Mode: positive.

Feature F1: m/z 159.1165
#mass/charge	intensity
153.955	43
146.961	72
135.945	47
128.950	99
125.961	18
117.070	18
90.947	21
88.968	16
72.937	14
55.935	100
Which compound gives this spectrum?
Reads as inorganic or metal-containing ion. Estimated probability 0.80. Eluted at 6.6 min.

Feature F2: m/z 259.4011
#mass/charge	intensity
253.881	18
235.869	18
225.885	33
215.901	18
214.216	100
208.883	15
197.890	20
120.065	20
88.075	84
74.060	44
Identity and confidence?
Formula: undetermined. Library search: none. Eluted at 7.3 min.

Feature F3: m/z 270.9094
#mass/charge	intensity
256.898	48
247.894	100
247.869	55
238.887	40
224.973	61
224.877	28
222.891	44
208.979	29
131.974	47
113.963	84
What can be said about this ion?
Reads as inorganic or metal-containing ion. Estimated probability 0.80. Eluted at 7.1 min.

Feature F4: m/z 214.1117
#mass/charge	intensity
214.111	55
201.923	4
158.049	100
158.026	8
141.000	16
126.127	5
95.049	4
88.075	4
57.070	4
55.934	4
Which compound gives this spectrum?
Neutral losses: C4H8 to 158.049. Formula: undetermined. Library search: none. Eluted at 5.9 min.

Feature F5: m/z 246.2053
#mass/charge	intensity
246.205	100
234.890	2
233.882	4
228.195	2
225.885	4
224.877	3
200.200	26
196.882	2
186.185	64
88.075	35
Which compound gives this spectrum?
C13H28NO3+; most likely C13H27NO3 as [M+H]+. No structure assigned. Likely class: Carboxylic acids and derivatives. Estimated probability 0.89. Eluted at 6.0 min.
Assigned peaks: m/z 246.205 precursor | m/z 200.200 C12H26NO+ | m/z 186.185 C11H24NO+ | m/z 88.075 C4H10NO+

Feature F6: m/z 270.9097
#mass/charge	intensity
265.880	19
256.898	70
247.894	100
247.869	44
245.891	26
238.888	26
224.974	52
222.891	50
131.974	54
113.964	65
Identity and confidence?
Reads as inorganic or metal-containing ion. Estimated probability 0.80. Eluted at 7.7 min.

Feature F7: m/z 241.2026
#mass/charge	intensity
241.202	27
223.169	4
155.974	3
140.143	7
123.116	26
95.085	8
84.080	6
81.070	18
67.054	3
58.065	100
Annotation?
Formula candidates: C12H25N4O+ (score 0.39, explains 83%). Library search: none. Eluted at 6.0 min.

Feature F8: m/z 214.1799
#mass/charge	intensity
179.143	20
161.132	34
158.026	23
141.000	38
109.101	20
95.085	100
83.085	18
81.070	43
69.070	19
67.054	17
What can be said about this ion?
C12H24NO2+; most likely C12H20O2 as [M+NH4]+. No structure assigned. Estimated probability 0.87. Eluted at 7.7 min.
Assigned peaks: m/z 179.143 C12H19O+ | m/z 161.132 C12H17+ | m/z 109.101 C8H13+ | m/z 95.085 C7H11+ | m/z 83.085 C6H11+ | m/z 81.070 C6H9+ | m/z 69.070 C5H9+ | m/z 67.054 C5H7+

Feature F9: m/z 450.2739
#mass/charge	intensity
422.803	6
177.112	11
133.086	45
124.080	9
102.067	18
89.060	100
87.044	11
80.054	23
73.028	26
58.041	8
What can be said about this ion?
Formula: undetermined. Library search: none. Eluted at 5.3 min.

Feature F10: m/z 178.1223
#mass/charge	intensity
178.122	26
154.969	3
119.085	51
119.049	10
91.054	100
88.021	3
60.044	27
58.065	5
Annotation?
Tentatively CC(=O)NC(C)Cc1ccccc1 (C11H15NO, [M+H]+). Likely class: Benzene and substituted derivatives. Estimated probability 0.64. Eluted at 7.1 min.
Possible structures for C11H15NO [M+H]+ (probability): CC(=O)NC(C)Cc1ccccc1: 0.64 | not listed: 0.36
Assigned peaks: m/z 178.122 precursor | m/z 119.085 C9H11+ | m/z 119.049 C8H7O+ | m/z 91.054 C7H7+ | m/z 60.044 C2H6NO+ | m/z 58.065 C3H8N+

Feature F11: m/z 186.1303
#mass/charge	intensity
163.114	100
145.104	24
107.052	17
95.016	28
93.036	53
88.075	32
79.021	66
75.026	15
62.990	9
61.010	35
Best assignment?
Formula: undetermined. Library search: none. Eluted at 5.8 min.

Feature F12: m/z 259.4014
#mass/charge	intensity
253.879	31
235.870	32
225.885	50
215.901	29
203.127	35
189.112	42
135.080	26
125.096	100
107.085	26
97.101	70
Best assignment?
Formula: undetermined. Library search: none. Eluted at 6.6 min.

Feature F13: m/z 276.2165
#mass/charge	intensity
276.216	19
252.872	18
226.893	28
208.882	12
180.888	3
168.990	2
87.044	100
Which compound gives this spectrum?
Formula candidates: C14H30NO4+ (score 0.38, explains 35%). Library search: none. Eluted at 6.8 min.

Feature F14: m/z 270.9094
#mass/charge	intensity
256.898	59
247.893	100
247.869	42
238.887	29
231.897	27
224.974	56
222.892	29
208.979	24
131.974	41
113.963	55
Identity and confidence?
Reads as inorganic or metal-containing ion. Estimated probability 0.80. Eluted at 6.5 min.

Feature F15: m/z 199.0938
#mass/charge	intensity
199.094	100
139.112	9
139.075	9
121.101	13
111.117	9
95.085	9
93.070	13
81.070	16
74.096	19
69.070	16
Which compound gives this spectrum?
Best ion formula, uncertain: C8H16NaO4+. Estimated probability 0.63. Eluted at 5.2 min.
Assigned peaks: m/z 199.094 precursor | m/z 139.075 C8H11O2+ | m/z 95.085 C7H11+ | m/z 93.070 C7H9+ | m/z 81.070 C6H9+ | m/z 69.070 C5H9+

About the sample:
Run type: blank
Method: laboratory 16
Project: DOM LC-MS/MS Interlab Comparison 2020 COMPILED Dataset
